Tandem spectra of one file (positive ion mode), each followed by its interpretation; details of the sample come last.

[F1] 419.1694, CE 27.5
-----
69.0342 | 16 C4H5O+;
79.0549 | 27 C6H7+;
81.0703 | 12 C6H9+;
85.0288 | 12 C4H5O2+;
91.0545 | 15 C7H7+;
93.0703 | 13 C7H9+;
95.0496 | 10 C6H7O+;
95.0859 | 14 C7H11+;
97.0287 | 17 C5H5O2+;
97.0652 | 18 C6H9O+;
105.0702 | 22 C8H9+;
107.0495 | 32 C7H7O+;
107.0860 | 12 C8H11+;
117.0701 | 10 C9H9+;
123.0446 | 20 C7H7O2+;
131.0492 | 10 C9H7O+;
133.0644 | 18 C9H9O+;
137.0595 | 13 C8H9O2+;
147.0441 | 21 C9H7O2+;
161.0594 | 19 C10H9O2+;
167.0704 | 100 C9H11O3+;
168.0741 | 15;
177.0547 | 12 C10H9O3+;
181.0497 | 31 C9H9O4+;
191.0699 | 11 C11H11O3+;
205.0860 | 17 C12H13O3+;
208.0509 | 18 C14H8O2+•;
217.0854 | 15 C13H13O3+;
247.0963 | 17 C14H15O4+;
269.0809 | 22 C16H13O4+;
287.0552 | 28 C15H11O6+;
315.0859 | 87 C17H15O6+;
330.1099 | 93 C18H18O6+•;
351.1248 | 11;
383.1461 | 19;
401.1609 | 17
-----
Likely syringaresinol, COc1cc(C2OCC3C(c4cc(OC)c(O)c(OC)c4)OCC23)cc(OC)c1O or a close isomer (C22H26O8, [M+H]+).
Candidates for C22H26O8 [M+H]+, with the chance of each: syringaresinol, COc1cc(C2OCC3C(c4cc(OC)c(O)c(OC)c4)OCC23)cc(OC)c1O (48%) | other (52%)

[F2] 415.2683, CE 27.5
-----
55.0550 | 26 C4H7+;
57.0342 | 7 C3H5O+;
57.0707 | 13 C4H9+;
67.0549 | 19 C5H7+;
69.0706 | 32 C5H9+;
71.0862 | 7 C5H11+;
79.0549 | 9 C6H7+;
81.0704 | 28 C6H9+;
83.0861 | 25 C6H11+;
85.1019 | 4 C6H13+;
87.0081 | 13 C3H3O3+;
91.0545 | 9 C7H7+;
93.0703 | 14 C7H9+;
95.0860 | 21 C7H11+;
97.0652 | 7 C6H9O+;
97.1015 | 18 C7H13+;
105.0187 | 5 C3H5O4+;
107.0858 | 11 C8H11+;
109.1012 | 11 C8H13+;
111.0806 | 4 C7H11O+;
111.1170 | 4 C8H15+;
119.0856 | 100 C9H11+;
121.1013 | 13 C9H13+;
123.1168 | 7 C9H15+;
135.1168 | 12 C10H15+;
149.1324 | 7 C11H17+;
219.2105 | 16 C16H27+;
237.2210 | 43 C16H29O+;
255.2316 | 28 C16H31O2+;
323.2209 | 5 C19H31O4+;
329.2670 | 5;
341.2317 | 6 C19H33O5+;
397.2580 | 5 C22H37O6+;
415.2682 | 19 precursor
-----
Likely formula C22H38O7 ([M+H]+, ion C22H39O7+).

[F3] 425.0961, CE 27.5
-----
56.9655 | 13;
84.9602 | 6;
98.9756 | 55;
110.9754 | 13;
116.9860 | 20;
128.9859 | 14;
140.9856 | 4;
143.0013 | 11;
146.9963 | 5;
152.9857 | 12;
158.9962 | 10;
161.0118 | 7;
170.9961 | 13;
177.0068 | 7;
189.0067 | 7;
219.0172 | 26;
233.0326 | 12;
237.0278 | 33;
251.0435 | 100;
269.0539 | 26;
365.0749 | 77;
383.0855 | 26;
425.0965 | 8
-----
Probably not a sample metabolite as such: calcium adduct ion, CaC14H25O12+.

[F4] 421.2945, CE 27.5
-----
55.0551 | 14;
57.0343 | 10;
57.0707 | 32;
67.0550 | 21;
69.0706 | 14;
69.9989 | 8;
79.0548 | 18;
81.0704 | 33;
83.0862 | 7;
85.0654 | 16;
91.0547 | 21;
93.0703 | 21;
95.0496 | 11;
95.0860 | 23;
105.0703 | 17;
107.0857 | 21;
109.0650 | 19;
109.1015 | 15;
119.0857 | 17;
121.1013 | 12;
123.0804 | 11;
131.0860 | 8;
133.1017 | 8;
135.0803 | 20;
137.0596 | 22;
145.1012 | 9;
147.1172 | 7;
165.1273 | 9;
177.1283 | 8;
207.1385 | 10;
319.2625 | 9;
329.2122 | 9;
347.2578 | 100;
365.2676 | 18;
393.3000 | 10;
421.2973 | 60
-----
Small ions: 165.1273 C11H17O+, 147.1172 C11H15+, 145.1012 C11H13+, 135.0803 C9H11O+, 133.1017 C10H13+, 131.0860 C10H11+, 123.0804 C8H11O+, 121.1013 C9H13+, 119.0857 C9H11+, 109.1015 C8H13+, 109.0650 C7H9O+, 107.0857 C8H11+, 105.0703 C8H9+, 95.0860 C7H11+, 95.0496 C6H7O+, 93.0703 C7H9+, 91.0547 C7H7+, 81.0704 C6H9+.

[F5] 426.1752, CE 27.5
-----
62.0608 | 100;
85.0290 | 6 C4H5O2+;
161.0591 | 7 C10H9O2+;
201.0914 | 5 C13H13O2+;
213.0545 | 10 C13H9O3+;
213.0903 | 5 C14H13O2+;
215.0702 | 6 C13H11O3+;
217.0850 | 8 C13H13O3+;
228.0779 | 13 C14H12O3+•;
241.0850 | 15;
243.1021 | 4 C15H15O3+;
269.0802 | 5;
287.0904 | 8;
289.1080 | 6 C16H17O5+;
333.0977 | 7 C17H17O7+;
335.1124 | 12 C17H19O7+;
365.1220 | 8 C18H21O8+
-----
Ion formula probably C20H28NO9+.

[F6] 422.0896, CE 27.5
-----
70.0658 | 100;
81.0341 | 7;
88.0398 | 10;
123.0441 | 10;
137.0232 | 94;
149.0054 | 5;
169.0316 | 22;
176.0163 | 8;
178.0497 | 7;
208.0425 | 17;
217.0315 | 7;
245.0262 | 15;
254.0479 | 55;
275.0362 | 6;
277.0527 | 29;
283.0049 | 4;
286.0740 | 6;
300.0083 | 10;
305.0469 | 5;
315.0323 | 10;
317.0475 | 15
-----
Small ions: 123.0441 C7H7O2+, 88.0398 C3H6NO2+.

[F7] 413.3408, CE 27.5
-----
55.0550 | 8 C4H7+;
57.0706 | 4 C4H9+;
67.0549 | 7 C5H7+;
69.0705 | 15 C5H9+;
81.0704 | 11 C6H9+;
83.0859 | 7 C6H11+;
93.0702 | 5 C7H9+;
95.0859 | 17 C7H11+;
97.1016 | 4 C7H13+;
105.0703 | 5 C8H9+;
109.1013 | 5 C8H13+;
123.0805 | 11 C8H11O+;
135.0804 | 6 C9H11O+;
149.0962 | 4 C10H13O+;
150.0674 | 6;
151.0752 | 100 C9H11O2+;
165.0909 | 26 C10H13O2+;
177.0908 | 16 C11H13O2+;
179.1063 | 6 C11H15O2+;
189.0911 | 8 C12H13O2+;
191.1065 | 29 C12H15O2+;
203.1066 | 7 C13H15O2+;
205.1219 | 19 C13H17O2+;
413.3408 | 28 precursor
-----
Tentatively CC(C)=CCCC(C)CCCC(C)=CCCC1(C)CCc2cc(O)c(C)c(C)c2O1 or a related isomer (C28H44O2, [M+H]+). Likely class: Prenol lipids.
Candidates for C28H44O2 [M+H]+, with the chance of each: CC(C)=CCCC(C)CCCC(C)=CCCC1(C)CCc2cc(O)c(C)c(C)c2O1 (37%) | CC(=CCCC1(C)CCc2c(C)c(O)cc(C)c2O1)CCC=C(C)CCCC(C)C (20%) | C=CC(C(C)CCC=C(C)CCCC(C)C)C1(C)CCc2c(C)c(O)cc(C)c2O1 (3%) | other (40%)

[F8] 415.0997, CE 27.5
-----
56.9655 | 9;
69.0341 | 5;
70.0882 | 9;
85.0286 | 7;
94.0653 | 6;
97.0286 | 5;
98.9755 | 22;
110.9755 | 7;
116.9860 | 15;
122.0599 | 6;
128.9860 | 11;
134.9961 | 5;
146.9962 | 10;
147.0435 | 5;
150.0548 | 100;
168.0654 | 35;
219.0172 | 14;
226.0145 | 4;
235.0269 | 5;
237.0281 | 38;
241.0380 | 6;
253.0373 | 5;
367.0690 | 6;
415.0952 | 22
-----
Probably not a sample metabolite as such: calcium adduct ion, CaC12H25NO12+.

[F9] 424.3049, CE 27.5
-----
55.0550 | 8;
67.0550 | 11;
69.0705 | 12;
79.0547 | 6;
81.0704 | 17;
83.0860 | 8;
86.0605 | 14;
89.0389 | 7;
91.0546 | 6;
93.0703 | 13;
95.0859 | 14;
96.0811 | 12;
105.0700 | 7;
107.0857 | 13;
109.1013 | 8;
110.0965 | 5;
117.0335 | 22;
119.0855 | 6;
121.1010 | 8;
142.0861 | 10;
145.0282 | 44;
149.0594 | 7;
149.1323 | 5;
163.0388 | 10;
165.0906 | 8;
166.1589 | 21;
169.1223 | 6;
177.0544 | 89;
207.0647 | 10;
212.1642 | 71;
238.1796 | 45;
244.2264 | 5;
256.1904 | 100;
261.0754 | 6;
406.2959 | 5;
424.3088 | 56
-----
Small ions: 169.1223 C10H17O2+, 166.1589 C11H20N+, 149.1323 C11H17+, 142.0861 C7H12NO2+, 121.1010 C9H13+, 119.0855 C9H11+, 110.0965 C7H12N+, 109.1013 C8H13+, 107.0857 C8H11+, 105.0700 C8H9+, 96.0811 C6H10N+, 95.0859 C7H11+, 93.0703 C7H9+, 91.0546 C7H7+, 89.0389 C7H5+, 86.0605 C4H8NO+, 83.0860 C6H11+, 81.0704 C6H9+, 79.0547 C6H7+.

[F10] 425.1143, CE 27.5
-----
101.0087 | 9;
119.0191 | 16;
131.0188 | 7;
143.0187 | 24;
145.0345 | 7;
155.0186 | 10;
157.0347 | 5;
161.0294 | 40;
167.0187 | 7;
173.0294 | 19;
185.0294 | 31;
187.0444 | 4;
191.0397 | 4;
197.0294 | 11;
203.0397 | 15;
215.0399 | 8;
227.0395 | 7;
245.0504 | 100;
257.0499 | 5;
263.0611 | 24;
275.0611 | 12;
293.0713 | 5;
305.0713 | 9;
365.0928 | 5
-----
Neutral losses: C6H10O5 to 263.0611, C6H12O6 to 245.0504.

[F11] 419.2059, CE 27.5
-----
55.0550 | 17 C4H7+;
67.0550 | 38 C5H7+;
69.0705 | 15 C5H9+;
79.0548 | 57 C6H7+;
81.0704 | 49 C6H9+;
91.0547 | 54 C7H7+;
93.0703 | 77 C7H9+;
95.0859 | 66 C7H11+;
97.0651 | 25 C6H9O+;
105.0702 | 100 C8H9+;
107.0858 | 100 C8H11+;
109.1014 | 31 C8H13+;
117.0699 | 14 C9H9+;
119.0856 | 67 C9H11+;
121.1012 | 50 C9H13+;
123.1170 | 12 C9H15+;
129.0700 | 12 C10H9+;
131.0855 | 28 C10H11+;
133.1011 | 35 C10H13+;
135.1167 | 27 C10H15+;
143.0854 | 19 C11H11+;
145.1011 | 39 C11H13+;
147.1165 | 26 C11H15+;
149.1325 | 24 C11H17+;
157.1009 | 24 C12H13+;
159.1168 | 24 C12H15+;
171.1167 | 24 C13H15+;
173.1325 | 15 C13H17+;
185.1321 | 19 C14H17+;
187.1477 | 17 C14H19+;
189.1639 | 16 C14H21+;
191.1062 | 11 C12H15O2+;
217.1217 | 12 C14H17O2+;
241.1946 | 27 C18H25+;
269.1903 | 14 C19H25O+;
287.2000 | 25 C19H27O2+
-----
Likely formula C23H30O7 ([M+H]+, ion C23H31O7+).

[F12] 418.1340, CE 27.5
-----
56.9656 | 10;
57.0342 | 5 C3H5O+;
67.0550 | 4 C5H7+;
69.0342 | 17 C4H5O+;
70.0658 | 4 C4H8N+;
81.0339 | 8 C5H5O+;
81.0452 | 4;
84.0812 | 4 C5H10N+;
85.0289 | 21 C4H5O2+;
92.0498 | 5 C6H6N+;
97.0288 | 15 C5H5O2+;
98.9758 | 9;
106.0292 | 6 C6H4NO+;
106.0654 | 26 C7H8N+;
108.0810 | 100 C7H10N+;
109.0286 | 5 C6H5O2+;
116.9861 | 7;
123.0680 | 8;
124.0393 | 4 C6H6NO2+;
124.0757 | 26 C7H10NO+;
125.0710 | 6;
127.0392 | 6 C6H7O3+;
134.0599 | 17 C8H8NO+;
136.0757 | 15 C8H10NO+;
137.0591 | 7 C8H9O2+;
147.0438 | 6 C9H7O2+;
152.0704 | 81 C8H10NO2+;
170.0812 | 21 C8H12NO3+;
238.1071 | 6 C12H16NO4+;
256.1173 | 15 C12H18NO5+;
257.1491 | 27;
332.1333 | 6 C14H22NO8+;
356.1332 | 10 C16H22NO8+;
374.1446 | 14 C16H24NO9+;
400.1230 | 15 C17H22NO10+;
418.1332 | 37 precursor
-----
Likely Cc1ncc(COC2OC(COC(=O)CC(=O)O)C(O)C(O)C2O)c(CO)c1O or a close isomer (C17H23NO11, [M+H]+). Likely class: Pyridines and derivatives.
Candidates for C17H23NO11 [M+H]+, with the chance of each: Cc1ncc(COC2OC(COC(=O)CC(=O)O)C(O)C(O)C2O)c(CO)c1O (71%) | other (29%)

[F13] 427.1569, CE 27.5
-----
150.0773 | 100 C6H8N5+;
295.1147 | 19 C11H15N6O4+
-----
[M+H]+ of C16H22N6O8; best candidate, uncertain: CC(O)C(NC(=O)N(C)c1ncnc2c1ncn2C1OC(CO)C(O)C1O)C(=O)O. Likely class: Purine nucleosides.
Candidates for C16H22N6O8 [M+H]+, with the chance of each: CC(O)C(NC(=O)N(C)c1ncnc2c1ncn2C1OC(CO)C(O)C1O)C(=O)O (51%) | other (49%)

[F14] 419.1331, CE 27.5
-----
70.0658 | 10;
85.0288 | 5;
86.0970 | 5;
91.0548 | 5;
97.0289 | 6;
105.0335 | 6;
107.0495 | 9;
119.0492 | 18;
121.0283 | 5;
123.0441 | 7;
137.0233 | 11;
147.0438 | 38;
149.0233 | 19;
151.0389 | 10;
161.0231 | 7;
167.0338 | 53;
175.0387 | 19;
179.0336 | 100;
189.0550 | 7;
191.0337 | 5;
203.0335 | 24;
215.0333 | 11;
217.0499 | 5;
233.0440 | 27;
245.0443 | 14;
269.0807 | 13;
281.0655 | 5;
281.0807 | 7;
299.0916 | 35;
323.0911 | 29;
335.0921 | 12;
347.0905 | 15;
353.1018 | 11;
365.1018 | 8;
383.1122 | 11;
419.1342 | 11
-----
Neutral losses: 2 H2O to 383.1122. Small ions: 123.0441 C7H7O2+, 107.0495 C7H7O+, 97.0289 C5H5O2+, 91.0548 C7H7+, 85.0288 C4H5O2+.

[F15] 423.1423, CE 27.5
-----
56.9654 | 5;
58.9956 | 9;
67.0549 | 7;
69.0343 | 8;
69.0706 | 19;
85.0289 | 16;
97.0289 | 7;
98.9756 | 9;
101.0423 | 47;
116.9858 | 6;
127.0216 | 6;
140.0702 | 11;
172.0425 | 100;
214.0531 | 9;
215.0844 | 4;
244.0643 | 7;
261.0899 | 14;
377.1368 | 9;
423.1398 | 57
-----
Tentative formulas, best first: C16H27N2O9S+, score 0.73. The first would be C16H26N2O9S as [M+H]+. Under C16H27N2O9S+: main product ions: 377.1368 C15H25N2O7S+, 261.0899 C10H17N2O4S+, 244.0643 C10H14NO4S+, 215.0844 C9H15N2O2S+, 214.0531 C9H12NO3S+, 172.0425 C7H10NO2S+, 140.0702 C7H10NO2+, 127.0216 C6H7OS+, 101.0423 C5H9S+, 97.0289 C5H5O2+, 85.0289 C4H5O2+, 69.0706 C5H9+, 69.0343 C4H5O+, 67.0549 C5H7+, 58.9956 C2H3S+. Neutral losses: C6H10O5 to 261.0899.

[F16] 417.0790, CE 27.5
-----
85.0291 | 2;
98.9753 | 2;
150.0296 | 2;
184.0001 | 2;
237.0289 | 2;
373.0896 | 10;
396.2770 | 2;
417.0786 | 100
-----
Tentative formulas, best first: C11H18N6NaO8S+, score 0.09. Neutral losses: CO2 to 373.0896. Small ions: 150.0296 C6H4N3O2+.
